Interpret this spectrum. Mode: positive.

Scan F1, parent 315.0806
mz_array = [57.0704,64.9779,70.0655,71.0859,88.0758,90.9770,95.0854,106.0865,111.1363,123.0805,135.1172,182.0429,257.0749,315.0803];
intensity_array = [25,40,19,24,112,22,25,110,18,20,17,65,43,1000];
assignment = ["C4H9+","","C4H8N+","C5H11+","C4H10NO+","","C7H11+","C4H12NO2+","","C8H11O+ (loss of C2H5N2NaO7)","","C6H9NNaO4+ (loss of C4H7NO4)","C8H14N2NaO6+ (loss of C2H2O2)","precursor"]
Assignment: [M+Na]+ of C10H16N2O8, probably EDTA, O=C(O)CN(CCN(CC(=O)O)CC(=O)O)CC(=O)O. Likely class: Carboxylic acids and derivatives. Confidence 0.78. RT 5.5 min.
Candidates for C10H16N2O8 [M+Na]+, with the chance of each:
  0.78 EDTA, O=C(O)CN(CCN(CC(=O)O)CC(=O)O)CC(=O)O
  0.05 O=CC(O)N(CCN(CC(=O)O)CC(=O)O)CC(=O)O
  0.04 C=COON(CCN(CC(=O)O)CC(=O)O)OOC=C
  0.13 not listed

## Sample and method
Source: Rattus norvegicus
MS platform: Q Exactive
Run details: sex: male
Data set: Nicotine Feeding Response Metabolomics
